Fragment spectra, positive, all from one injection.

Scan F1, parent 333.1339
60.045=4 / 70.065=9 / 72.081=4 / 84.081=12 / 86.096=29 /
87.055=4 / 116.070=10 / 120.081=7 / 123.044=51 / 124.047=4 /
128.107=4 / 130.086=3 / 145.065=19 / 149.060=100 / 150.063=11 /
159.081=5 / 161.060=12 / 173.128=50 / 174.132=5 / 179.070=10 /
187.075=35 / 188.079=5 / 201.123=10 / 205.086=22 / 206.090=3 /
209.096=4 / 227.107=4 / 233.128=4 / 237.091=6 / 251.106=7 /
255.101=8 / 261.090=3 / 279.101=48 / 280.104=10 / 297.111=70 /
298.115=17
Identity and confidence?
Neutral losses: 3 H2O to 279.101, C6H10O4 to 187.075. By mass alone: 116.070 C5H10NO2+, 86.096 C5H12N+, 84.081 C5H10N+, 70.065 C4H8N+. Commonly read as 86.096 (leucine or isoleucine immonium), though other structures fit. Formula: undetermined. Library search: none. tR 132 s.

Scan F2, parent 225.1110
91.054=12 [C7H7+] / 93.070=2 / 105.070=3 / 107.085=4 / 109.028=2 /
117.070=8 [C9H9+] / 119.085=100 [C9H11+] / 120.089=11 / 125.060=6 [C7H9O2+] / 126.055=2 /
133.101=24 [C10H13+] / 134.104=3 / 137.096=29 [C9H13O+] / 138.099=3 / 143.085=2 /
147.080=8 [C10H11O+] / 161.096=34 [C11H13O+] / 162.099=5 / 164.107=7 / 165.091=32 [C10H13O2+] /
166.094=4 / 179.106=43 [C11H15O2+] / 180.110=6 / 182.117=4 / 189.091=8 [C12H13O2+] /
207.101=4
Identity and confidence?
Likely formula C12H16O4 ([M+H]+, ion C12H17O4+). tR 137 s.

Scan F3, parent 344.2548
69.070=2 / 70.065=12 [C4H8N+] / 72.081=40 [C4H10N+] / 84.081=9 [C5H10N+] / 86.096=100 [C5H12N+] /
87.100=6 / 116.070=5 [C5H10NO2+] / 120.081=2 / 183.149=2 / 185.165=64 [C10H21N2O+] /
186.168=8 / 199.180=8 [C11H23N2O+] / 213.160=23 [C11H21N2O2+] / 214.163=2 / 227.176=4 /
245.185=4 [C12H25N2O3+]
Best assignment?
[M+H]+ of C17H33N3O4; a weak lead is Val-Leu-Ile, CCC(C)C(NC(=O)C(CC(C)C)NC(=O)C(N)C(C)C)C(=O)O or something close to it. Likely class: Polypeptides. tR 138 s.
Structure candidates for C17H33N3O4 [M+H]+, most likely first: Val-Ile-Ile, CCC(C)C(NC(=O)C(NC(=O)C(N)C(C)C)C(C)CC)C(=O)O (6%); Val-Ile-Leu, CCC(C)C(NC(=O)C(N)C(C)C)C(=O)NC(CC(C)C)C(=O)O (4%); Val-Leu-Ile, CCC(C)C(NC(=O)C(CC(C)C)NC(=O)C(N)C(C)C)C(=O)O (3%); something else (87%)

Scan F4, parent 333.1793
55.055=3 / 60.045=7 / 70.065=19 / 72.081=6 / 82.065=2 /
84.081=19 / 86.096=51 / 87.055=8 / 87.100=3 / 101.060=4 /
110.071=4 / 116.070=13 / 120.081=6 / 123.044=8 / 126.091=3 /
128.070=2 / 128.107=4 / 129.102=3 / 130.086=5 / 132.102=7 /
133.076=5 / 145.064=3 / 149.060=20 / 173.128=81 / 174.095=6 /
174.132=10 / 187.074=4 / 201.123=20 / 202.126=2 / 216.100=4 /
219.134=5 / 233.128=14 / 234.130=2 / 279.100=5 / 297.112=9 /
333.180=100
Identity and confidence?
By mass alone: 133.076 C8H9N2+, 116.070 C5H10NO2+, 87.055 C3H7N2O+, 86.096 C5H12N+, 84.081 C5H10N+, 72.081 C4H10N+, 70.065 C4H8N+, 60.045 C2H6NO+. Commonly read as 86.096 (leucine or isoleucine immonium), 84.081 (lysine or pipecolate immonium), 70.065 (proline immonium), though other structures fit. Candidate ion formulas, none certain: C18H25N2O4+, score 0.18. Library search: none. tR 135 s.

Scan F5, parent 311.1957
70.065=2 / 84.081=5 [C5H10N+] / 94.065=8 [C6H8N+] / 101.060=3 / 181.061=2 /
194.117=100 [C11H16NO2+] / 195.121=13 / 249.102=4 / 275.081=2
Best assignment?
Tentative composition C16H27N2O4+. This spectrum alone may not be enough to confirm it. tR 137 s.

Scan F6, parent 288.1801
55.055=14 [C4H7+] / 67.054=8 [C5H7+] / 69.070=15 [C5H9+] / 70.065=53 [C4H8N+] / 72.081=27 [C4H10N+] /
81.070=20 [C6H9+] / 84.081=100 [C5H10N+] / 86.096=56 [C5H12N+] / 91.054=9 [C7H7+] / 93.070=15 [C7H9+] /
95.085=15 [C7H11+] / 101.059=19 [C5H9O2+] / 116.071=32 [C5H10NO2+] / 120.080=21 / 121.064=13 [C8H9O+] /
128.071=47 [C6H10NO2+] / 129.101=9 / 130.065=16 [C9H8N+] / 130.086=26 / 133.101=23 [C10H13+] /
140.070=24 [C7H10NO2+] / 144.102=21 [C7H14NO2+] / 145.101=14 [C11H13+] / 147.116=20 [C11H15+] / 148.075=8 [C9H10NO+] /
150.091=8 [C9H12NO+] / 156.065=23 [C7H10NO3+] / 171.116=8 [C13H15+] / 174.076=29 [C7H12NO4+] / 189.103=31 /
193.121=16 [C12H17O2+] / 223.027=22 / 228.996=32 / 235.132=8 [C14H19O3+] / 241.096=18 /
251.163=20
What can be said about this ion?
Tentative composition C14H26NO5+. tR 138 s.

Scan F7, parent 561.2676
56.050=7 [C3H6N+] / 70.065=52 [C4H8N+] / 72.081=40 [C4H10N+] / 74.060=7 [C3H8NO+] / 84.044=14 [C4H6NO+] /
84.081=44 [C5H10N+] / 86.096=68 [C5H12N+] / 87.100=3 / 88.039=3 / 102.055=7 [C4H8NO2+] /
110.071=26 [C5H8N3+] / 116.071=30 [C5H10NO2+] / 120.081=10 / 128.070=3 / 129.102=12 [C6H13N2O+] /
130.050=6 [C5H8NO3+] / 130.086=11 / 136.076=12 [C8H10NO+] / 140.070=3 / 143.118=5 [C7H15N2O+] /
147.112=3 / 156.077=3 / 159.092=5 [C10H11N2+] / 168.066=3 / 173.129=3 /
197.128=3 / 201.123=6 [C9H17N2O3+] / 213.123=5 [C10H17N2O3+] / 215.139=6 / 305.123=100 /
306.127=14 / 333.119=73 / 334.121=14 / 418.205=9 [C18H29N5NaO5+] / 446.202=17 /
447.207=6
Which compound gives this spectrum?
Tentative composition C24H38N6NaO8+. Another ion of the same compound would help confirm this. tR 138 s.

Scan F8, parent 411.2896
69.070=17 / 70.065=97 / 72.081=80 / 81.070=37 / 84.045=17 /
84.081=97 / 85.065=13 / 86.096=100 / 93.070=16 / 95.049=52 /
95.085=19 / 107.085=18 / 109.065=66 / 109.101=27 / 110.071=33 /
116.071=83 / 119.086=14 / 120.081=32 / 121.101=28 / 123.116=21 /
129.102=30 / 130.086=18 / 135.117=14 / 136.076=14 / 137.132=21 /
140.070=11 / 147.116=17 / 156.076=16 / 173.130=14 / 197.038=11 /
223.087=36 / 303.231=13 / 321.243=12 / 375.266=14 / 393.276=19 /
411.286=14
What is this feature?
By mass alone: 147.116 C11H15+, 137.132 C10H17+, 135.117 C10H15+, 123.116 C9H15+, 121.101 C9H13+, 119.086 C9H11+, 116.071 C5H10NO2+, 109.101 C8H13+, 107.085 C8H11+, 95.085 C7H11+, 93.070 C7H9+, 86.096 C5H12N+, 84.081 C5H10N+, 84.045 C4H6NO+, 81.070 C6H9+, 72.081 C4H10N+, 70.065 C4H8N+, 69.070 C5H9+. Commonly read as 86.096 (leucine or isoleucine immonium), 84.081 (lysine or pipecolate immonium), 84.045 (glutamate or glutamine fragment), though other structures fit. Candidate ion formulas, none certain: C19H43N2O5S+, score 0.41. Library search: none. tR 138 s.

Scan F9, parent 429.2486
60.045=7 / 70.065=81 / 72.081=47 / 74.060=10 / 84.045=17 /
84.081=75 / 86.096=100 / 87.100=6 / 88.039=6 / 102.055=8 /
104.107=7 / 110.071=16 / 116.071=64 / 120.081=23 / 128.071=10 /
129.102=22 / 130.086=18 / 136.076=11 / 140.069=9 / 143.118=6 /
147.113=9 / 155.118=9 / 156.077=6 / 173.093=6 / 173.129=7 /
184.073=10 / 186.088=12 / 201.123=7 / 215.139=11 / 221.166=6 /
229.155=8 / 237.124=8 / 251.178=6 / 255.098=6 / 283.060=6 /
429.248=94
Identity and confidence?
By mass alone: 116.071 C5H10NO2+, 104.107 C5H14NO+, 102.055 C4H8NO2+, 88.039 C3H6NO2+, 86.096 C5H12N+, 84.081 C5H10N+, 84.045 C4H6NO+, 74.060 C3H8NO+, 72.081 C4H10N+, 70.065 C4H8N+, 60.045 C2H6NO+. Commonly read as 84.081 (lysine or pipecolate immonium), 84.045 (glutamate or glutamine fragment), 70.065 (proline immonium), though other structures fit. Candidate ion formulas, none certain: C23H33N4O4+, score 0.15. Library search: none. tR 133 s.

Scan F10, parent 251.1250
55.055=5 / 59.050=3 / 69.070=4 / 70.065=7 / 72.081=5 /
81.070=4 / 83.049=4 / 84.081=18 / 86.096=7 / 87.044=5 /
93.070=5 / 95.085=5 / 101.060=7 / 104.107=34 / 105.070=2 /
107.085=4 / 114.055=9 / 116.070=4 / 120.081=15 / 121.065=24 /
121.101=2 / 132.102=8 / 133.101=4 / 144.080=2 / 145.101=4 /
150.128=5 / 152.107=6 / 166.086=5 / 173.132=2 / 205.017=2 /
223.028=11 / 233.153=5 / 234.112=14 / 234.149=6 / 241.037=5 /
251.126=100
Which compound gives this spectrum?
By mass alone: 144.080 C10H10N+, 121.101 C9H13+, 116.070 C5H10NO2+, 114.055 C5H8NO2+, 107.085 C8H11+, 104.107 C5H14NO+, 95.085 C7H11+, 93.070 C7H9+, 87.044 C4H7O2+, 86.096 C5H12N+, 84.081 C5H10N+, 81.070 C6H9+, 72.081 C4H10N+, 70.065 C4H8N+, 69.070 C5H9+, 59.050 C3H7O+, 55.055 C4H7+. Commonly read as 104.107 (choline), 86.096 (leucine or isoleucine immonium), 84.081 (lysine or pipecolate immonium), though other structures fit. Formula: undetermined. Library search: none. tR 138 s.

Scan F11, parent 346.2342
55.055=4 / 56.050=4 / 69.070=5 [C5H9+] / 70.065=22 [C4H8N+] / 72.081=15 [C4H10N+] /
74.060=19 [C3H8NO+] / 81.070=4 / 82.065=4 / 84.044=4 [C4H6NO+] / 84.081=30 [C5H10N+] /
86.096=100 [C5H12N+] / 87.100=11 / 101.071=10 [C4H9N2O+] / 107.085=3 / 110.071=5 [C5H8N3+] /
116.071=17 [C5H10NO2+] / 120.081=10 / 129.102=7 [C6H13N2O+] / 130.050=3 / 130.086=7 /
132.102=10 [C6H14NO2+] / 136.076=3 / 142.123=11 [C8H16NO+] / 143.117=5 [C7H15N2O+] / 146.060=6 [C9H8NO+] /
169.134=3 / 187.144=97 [C9H19N2O2+] / 188.147=11 / 199.180=3 / 204.065=3 /
206.081=9 / 215.139=35 [C10H19N2O3+] / 216.142=4 / 233.149=15 [C10H21N2O4+] / 247.144=5 [C14H19N2O2+] /
329.109=3
What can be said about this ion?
[M+H]+ of C16H31N3O5; a weak lead is Thr-Leu-Ile, CCC(C)C(NC(=O)C(CC(C)C)NC(=O)C(N)C(C)O)C(=O)O or something close to it. tR 136 s.
Structure candidates for C16H31N3O5 [M+H]+, most likely first: Thr-Ile-Ile, CCC(C)C(NC(=O)C(NC(=O)C(N)C(C)O)C(C)CC)C(=O)O (13%); Thr-Ile-Leu, CCC(C)C(NC(=O)C(N)C(C)O)C(=O)NC(CC(C)C)C(=O)O (7%); Thr-Leu-Ile, CCC(C)C(NC(=O)C(CC(C)C)NC(=O)C(N)C(C)O)C(=O)O (5%); something else (75%)

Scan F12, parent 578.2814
56.050=4 [C3H6N+] / 70.065=77 [C4H8N+] / 72.081=46 [C4H10N+] / 74.060=11 [C3H8NO+] / 81.034=4 /
84.044=17 [C4H6NO+] / 84.081=60 [C5H10N+] / 86.096=100 [C5H12N+] / 87.056=4 / 88.039=3 /
101.071=4 / 102.055=4 / 110.071=31 [C5H8N3+] / 116.071=44 [C5H10NO2+] / 120.081=17 /
128.071=3 / 129.102=20 [C6H13N2O+] / 130.086=16 / 136.076=18 [C8H10NO+] / 143.118=9 [C7H15N2O+] /
147.044=10 [C9H7O2+] / 147.113=7 [C6H15N2O2+] / 155.082=3 / 157.133=12 [C8H17N2O+] / 169.133=3 /
171.113=3 / 173.128=3 / 185.129=9 / 187.107=3 / 227.103=11 /
235.143=3 / 301.153=3 / 323.136=15 / 351.131=27 [C15H19N4O6+] / 464.212=11 /
578.278=20 [precursor]
Best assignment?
Likely formula C25H41N5O9 ([M+Na]+, ion C25H41N5NaO9+). A better scan would help confirm this. tR 133 s.

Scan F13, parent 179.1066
58.066=7 / 91.054=21 [C7H7+] / 105.033=3 / 105.070=4 [C8H9+] / 117.070=5 [C9H9+] /
119.049=17 [C8H7O+] / 119.085=100 [C9H11+] / 120.052=2 / 120.089=11 / 133.101=26 [C10H13+] /
134.104=3 / 137.096=12 [C9H13O+] / 161.096=13 [C11H13O+] / 179.107=17 [precursor]
Best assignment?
Likely formula C11H14O2 ([M+H]+, ion C11H15O2+). tR 137 s.

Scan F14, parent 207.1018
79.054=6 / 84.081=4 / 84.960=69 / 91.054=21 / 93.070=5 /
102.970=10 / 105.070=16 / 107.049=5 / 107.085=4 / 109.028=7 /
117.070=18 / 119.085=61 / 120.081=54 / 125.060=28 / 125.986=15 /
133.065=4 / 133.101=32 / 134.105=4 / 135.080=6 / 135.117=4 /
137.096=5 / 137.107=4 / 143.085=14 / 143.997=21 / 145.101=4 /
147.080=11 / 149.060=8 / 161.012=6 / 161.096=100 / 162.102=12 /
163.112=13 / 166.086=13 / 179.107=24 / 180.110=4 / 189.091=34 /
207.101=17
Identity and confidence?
Neutral losses: H2O to 189.091, CO to 179.107, CH2O2 to 161.096, C2H2O3 to 133.101. By mass alone: 143.085 C11H11+, 133.101 C10H13+, 119.085 C9H11+, 117.070 C9H9+, 105.070 C8H9+, 91.054 C7H7+, 79.054 C6H7+. Commonly read as 91.054 (benzyl or tropylium), though other structures fit. Formula: undetermined. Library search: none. tR 137 s.

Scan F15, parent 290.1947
55.055=26 [C4H7+] / 67.054=16 [C5H7+] / 69.070=19 [C5H9+] / 70.065=80 [C4H8N+] / 72.081=41 [C4H10N+] /
81.070=24 [C6H9+] / 84.081=100 [C5H10N+] / 86.097=66 [C5H12N+] / 91.054=16 [C7H7+] / 93.070=18 [C7H9+] /
95.085=20 [C7H11+] / 98.060=20 [C5H8NO+] / 101.060=22 [C5H9O2+] / 105.070=16 [C8H9+] / 107.085=19 [C8H11+] /
116.071=51 [C5H10NO2+] / 120.080=36 / 121.101=19 [C9H13+] / 130.086=21 / 131.085=24 [C10H11+] /
131.129=15 / 133.101=21 [C10H13+] / 135.117=14 [C10H15+] / 145.102=29 [C11H13+] / 146.060=18 [C9H8NO+] /
147.116=22 [C11H15+] / 150.091=27 [C9H12NO+] / 152.070=47 [C8H10NO2+] / 159.117=15 [C12H15+] / 188.107=15 [C12H14NO+] /
212.165=17 [C12H22NO2+] / 230.175=72 [C12H24NO3+] / 244.097=17 / 249.109=31 / 271.092=22 /
290.194=42 [precursor]
Best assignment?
Tentative composition C14H28NO5+. tR 135 s.

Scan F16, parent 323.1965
55.055=9 [C4H7+] / 59.050=1 [C3H7O+] / 70.065=4 [C4H8N+] / 72.081=1 [C4H10N+] / 83.049=4 [C5H7O+] /
84.081=6 [C5H10N+] / 86.096=5 [C5H12N+] / 101.060=14 [C5H9O2+] / 110.071=1 / 116.071=2 [C5H10NO2+] /
120.081=2 / 122.096=1 [C8H12N+] / 123.091=2 [C7H11N2+] / 129.102=1 [C6H13N2O+] / 130.086=1 /
138.091=2 [C8H12NO+] / 150.091=1 [C9H12NO+] / 161.107=1 [C10H13N2+] / 164.070=1 [C9H10NO2+] / 176.143=1 [C12H18N+] /
192.065=1 [C10H10NO3+] / 204.138=14 [C13H18NO+] / 205.139=2 / 208.133=1 [C12H18NO2+] / 211.106=2 /
222.149=12 [C13H20NO2+] / 223.144=19 [C12H19N2O2+] / 224.147=3 / 239.059=5 / 239.096=2 /
257.070=1 / 257.105=2 / 281.069=2 / 299.080=5 / 300.084=1 /
323.196=100 [precursor]
Identity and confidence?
Tentative composition C17H27N2O4+. tR 138 s.

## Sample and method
Organism or sample type: Mus musculus
Mass spectrometer: Q Exactive
Preparation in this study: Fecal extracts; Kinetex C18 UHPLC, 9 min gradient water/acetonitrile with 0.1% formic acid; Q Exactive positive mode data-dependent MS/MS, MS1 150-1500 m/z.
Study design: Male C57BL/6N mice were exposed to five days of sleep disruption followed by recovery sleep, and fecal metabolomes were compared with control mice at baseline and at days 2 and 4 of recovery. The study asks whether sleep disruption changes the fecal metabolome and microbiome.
Method: C18 UHPLC, Q Exactive, positive mode
Strain: C57BL/6N
Material: feces
Dataset: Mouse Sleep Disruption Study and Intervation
Keywords: Sleep Disruption
Accession: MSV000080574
